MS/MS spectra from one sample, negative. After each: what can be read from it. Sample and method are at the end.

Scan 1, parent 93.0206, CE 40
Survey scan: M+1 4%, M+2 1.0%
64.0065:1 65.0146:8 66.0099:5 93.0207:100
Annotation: Ion C3HN4-, likely [M-H]- of C3H2N4; structure open. Observed at 139 s.

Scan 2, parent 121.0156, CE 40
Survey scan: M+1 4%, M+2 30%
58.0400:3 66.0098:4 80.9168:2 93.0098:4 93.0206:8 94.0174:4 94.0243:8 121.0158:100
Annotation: Ion formula probably C4HN4O-. Observed at 140 s.

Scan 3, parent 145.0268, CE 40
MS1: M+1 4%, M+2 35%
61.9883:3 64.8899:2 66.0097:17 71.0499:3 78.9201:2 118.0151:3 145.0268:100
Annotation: The ion is C5HN6-. A better scan would help confirm this. Observed at 143 s.

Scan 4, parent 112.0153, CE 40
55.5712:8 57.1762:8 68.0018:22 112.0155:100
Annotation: Ion C3H2N3O2-, likely [M-H]- of C3H3N3O2; structure open. A better scan would help confirm this. Estimated probability 0.72. The spectrum may be mixed. Observed at 144 s.
Peaks:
  68.0018 C2N2O-•
  112.0155 C3H2N3O2- precursor
Candidates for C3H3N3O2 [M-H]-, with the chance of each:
  Nitroimidazole, O=[N+]([O-])c1ncc[nH]1: 30%
  5-nitro-1H-imidazole, O=[N+]([O-])c1cnc[nH]1: 3%
  none of these: 67%

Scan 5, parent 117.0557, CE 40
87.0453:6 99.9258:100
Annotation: The ion is C5H9O3-. The spectrum may be mixed. Observed at 144 s.

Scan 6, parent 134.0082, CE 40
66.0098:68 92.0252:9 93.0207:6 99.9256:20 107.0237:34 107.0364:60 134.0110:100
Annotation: No confident match or formula. The spectrum may be mixed. Observed at 147 s.

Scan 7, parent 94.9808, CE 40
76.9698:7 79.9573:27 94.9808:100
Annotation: Likely Methanesulfonic acid, CS(=O)(=O)O (CH4O3S, [M-H]-). Estimated probability 0.78. Observed at 148 s.
Peaks:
  76.9698 CHO2S- (loss of H2O)
  94.9808 CH3O3S- precursor
Candidates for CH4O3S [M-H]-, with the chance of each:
  Methanesulfonic acid, CS(=O)(=O)O: 78%
  O=[SH](O)=CO: 3%
  none of these: 19%

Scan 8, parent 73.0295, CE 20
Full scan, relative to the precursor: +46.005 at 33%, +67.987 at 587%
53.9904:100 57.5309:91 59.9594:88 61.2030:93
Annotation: Ion formula probably C3H5O2-. May be an in-source fragment. Some main peaks are unassigned, so the spectrum may be mixed. Observed at 148 s.

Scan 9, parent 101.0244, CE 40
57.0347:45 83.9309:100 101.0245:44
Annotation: The ion is C4H5O3-. A better scan would help confirm this. The spectrum may be mixed. Observed at 148 s.

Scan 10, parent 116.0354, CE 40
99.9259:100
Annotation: Ion formula probably C4H6NO3-. The spectrum may be mixed. Observed at 150 s.

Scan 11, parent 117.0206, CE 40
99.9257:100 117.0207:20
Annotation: Ion formula probably C5HN4-. May be an in-source fragment. The spectrum may be mixed. Observed at 150 s.

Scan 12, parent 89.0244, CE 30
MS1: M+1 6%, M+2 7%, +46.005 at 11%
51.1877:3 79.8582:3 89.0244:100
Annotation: The ion is C3H5O3-. A better scan would help confirm this. Observed at 151 s.

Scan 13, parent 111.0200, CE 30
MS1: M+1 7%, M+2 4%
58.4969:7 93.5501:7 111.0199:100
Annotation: Ion formula probably C4H3N2O2-. A better scan would help confirm this. Observed at 152 s.

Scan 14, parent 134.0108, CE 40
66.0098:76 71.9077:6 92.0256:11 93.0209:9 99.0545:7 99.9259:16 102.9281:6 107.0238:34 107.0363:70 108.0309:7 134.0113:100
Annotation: Unassigned. The spectrum may be mixed. Observed at 152 s.

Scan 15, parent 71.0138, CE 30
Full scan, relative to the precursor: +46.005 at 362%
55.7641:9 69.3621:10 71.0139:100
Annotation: The ion is C3H3O2-. Another ion of the same compound would help confirm this. Observed at 153 s.

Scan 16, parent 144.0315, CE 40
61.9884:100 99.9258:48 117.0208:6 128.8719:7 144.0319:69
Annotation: Ion formula probably C6H2N5-. Some main peaks are unassigned, so the spectrum may be mixed. The spectrum may be mixed. Observed at 158 s.

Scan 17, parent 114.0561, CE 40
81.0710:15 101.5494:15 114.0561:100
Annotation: Ion formula probably C5H8NO2-. A better scan would help confirm this. Observed at 158 s.

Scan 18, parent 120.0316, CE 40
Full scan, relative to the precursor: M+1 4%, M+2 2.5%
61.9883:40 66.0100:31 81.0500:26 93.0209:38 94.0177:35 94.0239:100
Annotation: Ion formula probably C4H2N5-. Some main peaks are unassigned, so the spectrum may be mixed. Observed at 159 s.

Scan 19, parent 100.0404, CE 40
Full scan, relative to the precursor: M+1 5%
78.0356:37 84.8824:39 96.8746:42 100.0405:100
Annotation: The ion is C4H6NO2-. Observed at 161 s.

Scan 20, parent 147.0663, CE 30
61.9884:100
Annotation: Ion formula probably C6H11O4-. Another ion of the same compound would help confirm this. Some main peaks are unassigned, so the spectrum may be mixed. The spectrum may be mixed. Observed at 161 s.

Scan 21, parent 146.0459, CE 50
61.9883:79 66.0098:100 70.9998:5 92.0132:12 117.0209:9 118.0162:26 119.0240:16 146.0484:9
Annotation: The ion is C5H8NO4-. The spectrum may be mixed. Observed at 162 s.

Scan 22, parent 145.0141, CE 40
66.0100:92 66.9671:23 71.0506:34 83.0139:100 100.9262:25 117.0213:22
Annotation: The ion is C5H5O5-. The spectrum may be mixed. Observed at 163 s.

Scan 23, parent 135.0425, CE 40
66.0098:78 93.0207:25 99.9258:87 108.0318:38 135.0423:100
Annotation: Ion C4H3N6-, likely [M-H]- of C4H4N6; structure open. Estimated probability 0.99. The spectrum may be mixed. Observed at 164 s.
Candidates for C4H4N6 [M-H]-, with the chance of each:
  [1,2,4]triazolo[1,5-a][1,3,5]triazin-7-amine, Nc1ncnc2ncnn12: 5%
  4,6-diamino-1,3,5-triazine-2-carbonitrile, N#Cc1nc(N)nc(N)n1: 5%
  N=c1nc2nc[nH]nc-2[nH]1 (in silico): 3%
  none of these: 87%

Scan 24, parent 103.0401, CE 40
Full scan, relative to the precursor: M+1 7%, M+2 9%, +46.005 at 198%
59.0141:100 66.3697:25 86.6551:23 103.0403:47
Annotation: The ion is C4H7O3-. A better scan would help confirm this. Estimated probability 0.98. Observed at 165 s.
Peaks:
  59.0141 C2H3O2- (loss of C2H4O)
  103.0403 C4H7O3- precursor

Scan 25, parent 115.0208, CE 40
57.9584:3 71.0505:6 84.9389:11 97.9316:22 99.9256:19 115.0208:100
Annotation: Reads as inorganic or metal-containing ion. Estimated probability 0.80. The spectrum may be mixed. Observed at 166 s.

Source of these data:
Instrument: Thermo Orbitrap Exploris 120
Preparation in this study: Cells extracted with cold 80% methanol, sonicated, dried under nitrogen and reconstituted. HILIC ( Atlantis Premier BEH Z-HILIC) on Orbitrap Exploris 120, negative ESI, m/z 70-1050, MS2 HCD.
Sample: run type: pooled QC; material: Colon; chromatography: HILIC; Atlantis Premier BEH Z-HILIC Column (2.1 × 100 mm, 1.7 μm)
Project: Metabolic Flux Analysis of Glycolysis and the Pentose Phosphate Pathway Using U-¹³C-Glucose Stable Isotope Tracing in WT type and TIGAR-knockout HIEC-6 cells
